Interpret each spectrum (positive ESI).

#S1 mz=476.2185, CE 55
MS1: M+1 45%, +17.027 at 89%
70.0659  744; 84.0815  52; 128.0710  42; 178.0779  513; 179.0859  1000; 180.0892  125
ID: Tentative composition C27H30N3O5+. Confidence 0.79. RT 464 s.
Peaks: 70.0659 C4H8N+; 84.0815 C5H10N+; 128.0710 C6H10NO2+; 178.0779 C14H10+•; 179.0859 C14H11+

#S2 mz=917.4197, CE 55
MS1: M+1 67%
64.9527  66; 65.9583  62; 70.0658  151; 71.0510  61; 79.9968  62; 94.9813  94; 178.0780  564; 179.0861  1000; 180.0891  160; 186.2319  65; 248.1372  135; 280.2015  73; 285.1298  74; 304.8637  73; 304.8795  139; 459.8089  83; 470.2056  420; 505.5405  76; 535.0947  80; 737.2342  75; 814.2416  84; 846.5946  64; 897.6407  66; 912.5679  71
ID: Tentative composition C52H58N6NaO8+. This ion alone may not settle the call. Confidence 0.61. RT 464 s.
Peaks: 70.0658 C4H8N+; 178.0780 C14H10+•; 179.0861 C14H11+; 737.2342 C39H34N6NaO8+

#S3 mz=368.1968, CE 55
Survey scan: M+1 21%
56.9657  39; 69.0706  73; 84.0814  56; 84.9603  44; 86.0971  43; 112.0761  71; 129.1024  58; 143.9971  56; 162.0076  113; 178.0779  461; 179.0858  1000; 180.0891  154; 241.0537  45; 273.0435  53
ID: Tentative composition C21H26N3O3+. Confidence 0.66. RT 465 s.
Peaks: 69.0706 C5H9+; 84.0814 C5H10N+; 86.0971 C5H12N+; 112.0761 C6H10NO+; 129.1024 C6H13N2O+; 178.0779 C14H10+•; 179.0858 C14H11+

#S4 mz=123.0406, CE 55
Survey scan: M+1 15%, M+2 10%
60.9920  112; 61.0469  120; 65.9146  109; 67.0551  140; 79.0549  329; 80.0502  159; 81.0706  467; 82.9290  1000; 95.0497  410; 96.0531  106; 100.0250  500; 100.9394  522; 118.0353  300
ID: No confident match or formula. RT 466 s.

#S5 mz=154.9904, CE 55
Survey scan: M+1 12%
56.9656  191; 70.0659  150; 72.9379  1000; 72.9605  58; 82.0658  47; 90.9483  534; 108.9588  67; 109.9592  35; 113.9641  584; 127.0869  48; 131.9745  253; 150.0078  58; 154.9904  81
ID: Likely inorganic or metal-containing ion. Confidence 0.80. RT 467 s.

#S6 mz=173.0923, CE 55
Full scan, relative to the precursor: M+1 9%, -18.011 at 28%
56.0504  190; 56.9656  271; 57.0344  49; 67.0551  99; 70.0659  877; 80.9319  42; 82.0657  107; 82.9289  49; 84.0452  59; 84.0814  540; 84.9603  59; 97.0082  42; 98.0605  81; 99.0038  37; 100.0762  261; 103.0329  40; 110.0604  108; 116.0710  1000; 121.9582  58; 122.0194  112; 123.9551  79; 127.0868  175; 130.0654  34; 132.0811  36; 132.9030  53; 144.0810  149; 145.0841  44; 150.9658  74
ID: C7H13N2O3+; most likely C7H12N2O3 as [M+H]+. No structure assigned. Class: Carboxylic acids and derivatives. Confidence 0.71. RT 468 s.
Structure candidates for C7H12N2O3 [M+H]+, most likely first: Glycyl-L-proline, NCC(=O)N1CCCC1C(=O)O, p=12%; 2-oxo-1,3-diazocane-4-carboxylic acid, O=C1NCCCCC(C(=O)O)N1, p=3%; not listed, p=85%
Peaks: 56.0504 C3H6N+; 57.0344 C3H5O+; 67.0551 C5H7+; 70.0659 C4H8N+; 82.0657 C5H8N+ loss of C2H5NO3; 84.0452 C4H6NO+ loss of C3H7NO2; 84.0814 C5H10N+ loss of C2H3NO3; 98.0605 C5H8NO+ loss of C2H5NO2; 100.0762 C5H10NO+ loss of C2H3NO2; 110.0604 C6H8NO+ loss of CH5NO2; 116.0710 C5H10NO2+ loss of C2H3NO; 127.0868 C6H11N2O+ loss of CH2O2

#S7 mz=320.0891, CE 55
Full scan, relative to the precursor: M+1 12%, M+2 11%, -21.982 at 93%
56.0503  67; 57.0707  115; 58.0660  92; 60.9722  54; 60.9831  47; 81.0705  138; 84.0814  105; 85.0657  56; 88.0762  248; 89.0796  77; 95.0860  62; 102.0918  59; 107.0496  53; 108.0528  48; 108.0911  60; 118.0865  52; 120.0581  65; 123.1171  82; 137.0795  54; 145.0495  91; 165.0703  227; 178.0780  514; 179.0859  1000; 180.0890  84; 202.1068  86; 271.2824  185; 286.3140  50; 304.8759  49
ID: C17H15NNaO4+; most likely C17H15NO4 as [M+Na]+. No structure assigned. This ion alone may not settle the call. Confidence 0.73. RT 469 s.
Peaks: 56.0503 C3H6N+; 57.0707 C4H9+; 58.0660 C3H8N+; 81.0705 C6H9+; 84.0814 C5H10N+; 85.0657 C5H9O+; 95.0860 C7H11+; 107.0496 C7H7O+; 145.0495 C6H9O4+; 165.0703 C13H9+; 178.0780 C14H10+•; 179.0859 C14H11+

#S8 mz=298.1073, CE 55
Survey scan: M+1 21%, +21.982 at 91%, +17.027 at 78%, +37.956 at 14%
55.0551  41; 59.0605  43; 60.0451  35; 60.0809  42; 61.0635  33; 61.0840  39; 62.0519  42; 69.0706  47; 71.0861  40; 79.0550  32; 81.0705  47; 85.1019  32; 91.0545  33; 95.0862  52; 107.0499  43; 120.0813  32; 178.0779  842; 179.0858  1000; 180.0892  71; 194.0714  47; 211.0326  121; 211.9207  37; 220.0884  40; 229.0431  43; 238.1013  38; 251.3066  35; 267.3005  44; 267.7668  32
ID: Tentative composition C17H16NO4+. Confidence 0.79. RT 469 s.
Peaks: 55.0551 C4H7+; 69.0706 C5H9+; 81.0705 C6H9+; 95.0862 C7H11+; 107.0499 C7H7O+; 178.0779 C14H10+•; 179.0858 C14H11+

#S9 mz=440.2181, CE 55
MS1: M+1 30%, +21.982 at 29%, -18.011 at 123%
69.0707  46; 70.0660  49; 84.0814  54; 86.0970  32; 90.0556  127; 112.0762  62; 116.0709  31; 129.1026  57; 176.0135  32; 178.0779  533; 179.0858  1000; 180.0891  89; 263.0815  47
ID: C24H30N3O5+; most likely C24H29N3O5 as [M+H]+. No structure assigned. Confidence 0.86. RT 470 s.
Peaks: 69.0707 C5H9+; 70.0660 C4H8N+; 84.0814 C5H10N+; 90.0556 C3H8NO2+; 112.0762 C6H10NO+; 129.1026 C6H13N2O+; 178.0779 C14H10+•; 179.0858 C14H11+

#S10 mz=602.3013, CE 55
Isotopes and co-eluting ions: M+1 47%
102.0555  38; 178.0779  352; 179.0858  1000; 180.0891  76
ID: Unknown. RT 470 s.

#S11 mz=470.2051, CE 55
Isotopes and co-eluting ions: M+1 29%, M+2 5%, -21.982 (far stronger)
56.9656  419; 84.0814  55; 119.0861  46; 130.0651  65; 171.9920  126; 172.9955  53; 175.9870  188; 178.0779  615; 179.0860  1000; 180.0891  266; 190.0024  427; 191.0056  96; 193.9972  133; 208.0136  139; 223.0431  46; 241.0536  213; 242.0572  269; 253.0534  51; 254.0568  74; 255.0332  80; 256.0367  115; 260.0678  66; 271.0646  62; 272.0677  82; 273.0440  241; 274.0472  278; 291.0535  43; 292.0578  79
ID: C26H29N3NaO4+; most likely C26H29N3O4 as [M+Na]+. No structure assigned. This ion alone may not settle the call. Confidence 0.81. RT 470 s.
Peaks: 84.0814 C5H10N+; 119.0861 C9H11+; 130.0651 C9H8N+; 178.0779 C14H10+•; 179.0860 C14H11+; 242.0572 C12H8N3O3+; 254.0568 C13H8N3O3+; 260.0678 C12H10N3O4+; 272.0677 C13H10N3O4+

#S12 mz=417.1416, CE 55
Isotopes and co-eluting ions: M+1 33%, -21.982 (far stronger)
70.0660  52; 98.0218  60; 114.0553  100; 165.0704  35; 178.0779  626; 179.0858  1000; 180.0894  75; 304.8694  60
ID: [M+Na]+ of C22H22N2O5; a weak lead is O=C(NCC(=O)N1CCCC1C(=O)O)OCC1c2ccccc2-c2ccccc21 or something close to it. Class: Fluorenes. This ion alone may not settle the call. Confidence 0.61. RT 471 s.
Peaks: 70.0660 C4H8N+; 98.0218 C2H5NNaO2+; 114.0553 C5H8NO2+; 178.0779 C14H10+•; 179.0858 C14H11+

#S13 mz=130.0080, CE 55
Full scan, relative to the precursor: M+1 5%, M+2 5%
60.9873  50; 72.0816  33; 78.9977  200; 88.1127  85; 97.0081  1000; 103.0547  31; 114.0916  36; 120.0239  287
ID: Reads as aluminium adduct ion (AlC3H5NO3+). Confidence 0.52. RT 471 s.

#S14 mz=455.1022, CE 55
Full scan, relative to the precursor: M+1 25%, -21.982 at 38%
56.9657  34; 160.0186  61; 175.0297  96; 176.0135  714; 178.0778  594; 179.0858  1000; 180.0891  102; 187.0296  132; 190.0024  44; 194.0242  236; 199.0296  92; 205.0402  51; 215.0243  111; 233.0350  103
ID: Not annotated. RT 471 s.

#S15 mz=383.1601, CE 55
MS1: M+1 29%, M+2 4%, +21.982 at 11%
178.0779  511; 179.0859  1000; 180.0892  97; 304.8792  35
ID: [M+H]+ of C21H22N2O5; a weak lead is CC(NC(=O)C(C)NC(=O)OCC1c2ccccc2-c2ccccc21)C(=O)O or something close to it. Confidence 0.68. RT 472 s.
Structure candidates for C21H22N2O5 [M+H]+, most likely first: CC(NC(=O)C(C)NC(=O)OCC1c2ccccc2-c2ccccc21)C(=O)O, p=68%; not listed, p=32%
Peaks: 178.0779 C14H10+•; 179.0859 C14H11+

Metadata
Organism or sample type: Bacteroides thetaiotaomicron
Instrument: Thermo Q-Exactive HF
Run details: time: 24 h; method: Fmoc-derivatization-LC-HRMS; treatment: 13C-labelled inulin tracer; material: microbial cells; strain: ATCC 29148
Study: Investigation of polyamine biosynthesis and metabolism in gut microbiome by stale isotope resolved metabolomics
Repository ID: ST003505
